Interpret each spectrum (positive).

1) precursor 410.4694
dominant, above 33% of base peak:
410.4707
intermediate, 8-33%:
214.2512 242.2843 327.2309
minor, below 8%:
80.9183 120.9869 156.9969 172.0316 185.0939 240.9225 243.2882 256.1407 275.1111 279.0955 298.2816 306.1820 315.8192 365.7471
Tentative composition C28H60N+. This scan alone may not settle the call. tR 528 s.

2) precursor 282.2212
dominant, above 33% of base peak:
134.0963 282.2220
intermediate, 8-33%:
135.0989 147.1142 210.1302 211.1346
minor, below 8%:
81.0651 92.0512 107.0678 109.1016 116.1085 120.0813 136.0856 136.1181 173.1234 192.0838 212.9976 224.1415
Likely DBDPA, CC(C)(C)c1ccc(Nc2ccc(C(C)(C)C)cc2)cc1 or a close isomer (C20H27N, [M+H]+). Class: Benzene and substituted derivatives. tR 499 s.
Peak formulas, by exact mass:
  109.1016 C8H13+
  120.0813 C8H10N+
  134.0963 C9H12N+
  224.1415 C16H18N+
  282.2220 C20H28N+ precursor
Chance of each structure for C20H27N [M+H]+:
  DBDPA, CC(C)(C)c1ccc(Nc2ccc(C(C)(C)C)cc2)cc1, p=0.45
  N-phenyl-4-(2,4,4-trimethylpentan-2-yl)aniline, CC(C)(C)CC(C)(C)c1ccc(Nc2ccccc2)cc1, p=0.12
  not listed, p=0.43

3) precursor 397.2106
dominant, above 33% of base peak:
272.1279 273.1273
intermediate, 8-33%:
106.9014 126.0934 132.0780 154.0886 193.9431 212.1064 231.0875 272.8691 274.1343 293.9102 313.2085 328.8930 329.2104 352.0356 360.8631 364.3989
Tentative composition C23H29N2O4+. This scan alone may not settle the call. tR 286 s.
Peak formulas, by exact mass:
  212.1064 C14H14NO+
  272.1279 C16H18NO3+
  273.1273 C20H17O+
  329.2104 C21H29O3+

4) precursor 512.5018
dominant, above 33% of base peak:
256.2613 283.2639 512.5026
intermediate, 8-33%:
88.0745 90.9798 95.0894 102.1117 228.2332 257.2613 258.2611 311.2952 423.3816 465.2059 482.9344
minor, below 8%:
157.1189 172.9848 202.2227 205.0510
Tentative composition C32H66NO3+. tR 547 s.
Peak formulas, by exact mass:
  88.0745 C4H10NO+
  228.2332 C14H30NO+
  256.2613 C16H34NO+
  283.2639 C18H35O2+
  311.2952 C20H39O2+
  512.5026 C32H66NO3+ precursor

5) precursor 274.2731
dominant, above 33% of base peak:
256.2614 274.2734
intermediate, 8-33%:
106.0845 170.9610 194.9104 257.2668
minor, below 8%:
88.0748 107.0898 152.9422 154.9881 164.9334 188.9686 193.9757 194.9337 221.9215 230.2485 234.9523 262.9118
Tentative composition C16H36NO2+. tR 315 s.

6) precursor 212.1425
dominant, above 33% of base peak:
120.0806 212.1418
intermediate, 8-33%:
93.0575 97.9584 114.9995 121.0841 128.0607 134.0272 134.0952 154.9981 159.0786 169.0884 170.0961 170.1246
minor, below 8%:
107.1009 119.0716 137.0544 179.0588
C15H18N+; most likely C15H17N as [M+H]+. No structure assigned. tR 421 s.
Peak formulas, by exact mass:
  120.0806 C8H10N+
  134.0952 C9H12N+
  170.0961 C12H12N+
  212.1418 C15H18N+ precursor
Chance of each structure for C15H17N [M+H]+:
  N-phenyl-4-propan-2-ylaniline, CC(C)c1ccc(Nc2ccccc2)cc1, p=0.22
  not listed, p=0.78

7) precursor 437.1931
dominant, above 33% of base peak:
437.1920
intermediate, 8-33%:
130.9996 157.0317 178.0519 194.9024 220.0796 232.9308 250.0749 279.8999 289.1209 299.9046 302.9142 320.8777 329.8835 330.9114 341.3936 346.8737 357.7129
Tentative composition C24H30NaO6+. This scan alone may not settle the call. Some main peaks are unassigned, so the spectrum may be mixed. tR 352 s.

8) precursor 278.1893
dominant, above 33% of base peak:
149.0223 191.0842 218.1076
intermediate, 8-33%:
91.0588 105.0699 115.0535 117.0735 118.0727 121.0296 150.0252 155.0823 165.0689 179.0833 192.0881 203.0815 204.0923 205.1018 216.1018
Ion formula C20H24N+; adduct and structure open. This scan alone may not settle the call. Some main peaks are unassigned, so the spectrum may be mixed. tR 456 s.

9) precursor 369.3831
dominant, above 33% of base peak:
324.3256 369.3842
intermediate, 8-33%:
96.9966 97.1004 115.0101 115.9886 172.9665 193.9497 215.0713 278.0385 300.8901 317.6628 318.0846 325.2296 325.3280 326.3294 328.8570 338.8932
Tentative composition C23H49N2O+. tR 435 s.

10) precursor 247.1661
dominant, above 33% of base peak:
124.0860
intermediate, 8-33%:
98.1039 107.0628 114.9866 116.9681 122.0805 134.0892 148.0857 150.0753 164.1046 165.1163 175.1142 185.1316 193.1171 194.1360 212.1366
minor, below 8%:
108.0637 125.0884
Tentative composition C12H19N6+. tR 528 s.
Peak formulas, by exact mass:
  124.0860 C6H10N3+
  148.0857 C8H10N3+

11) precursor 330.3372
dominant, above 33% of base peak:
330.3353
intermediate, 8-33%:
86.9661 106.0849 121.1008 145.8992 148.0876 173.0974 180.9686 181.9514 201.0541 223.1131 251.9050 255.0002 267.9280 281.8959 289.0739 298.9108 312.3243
Tentative composition C20H44NO2+. Some main peaks are unassigned, so the spectrum may be mixed. tR 391 s.

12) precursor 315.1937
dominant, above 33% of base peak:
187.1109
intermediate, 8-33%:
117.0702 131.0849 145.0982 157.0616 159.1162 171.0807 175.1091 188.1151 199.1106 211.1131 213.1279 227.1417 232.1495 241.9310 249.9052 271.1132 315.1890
Tentative composition C20H27O3+. Some main peaks are unassigned, so the spectrum may be mixed. tR 379 s.

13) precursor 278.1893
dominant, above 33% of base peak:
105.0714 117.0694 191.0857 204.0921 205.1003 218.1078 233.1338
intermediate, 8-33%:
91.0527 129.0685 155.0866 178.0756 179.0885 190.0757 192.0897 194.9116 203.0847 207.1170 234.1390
Ion formula C20H24N+; adduct and structure open. tR 291 s.

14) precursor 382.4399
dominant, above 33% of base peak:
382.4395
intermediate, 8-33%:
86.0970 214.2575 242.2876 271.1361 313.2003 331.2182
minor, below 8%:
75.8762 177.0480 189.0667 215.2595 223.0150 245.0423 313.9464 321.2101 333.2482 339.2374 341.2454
Tentative composition C26H56N+. This scan alone may not settle the call. tR 498 s.

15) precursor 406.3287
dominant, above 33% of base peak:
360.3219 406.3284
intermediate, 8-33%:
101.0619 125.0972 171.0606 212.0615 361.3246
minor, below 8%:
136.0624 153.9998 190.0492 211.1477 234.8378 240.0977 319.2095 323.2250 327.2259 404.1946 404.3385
Ion formula C25H44NO3+; adduct and structure open. This scan alone may not settle the call. tR 511 s.

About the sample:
Acquired on: maXis
Method: C18 reverse phase, positive ESI LC-MS/MS
Run type: blank
Keywords: Metabolomics
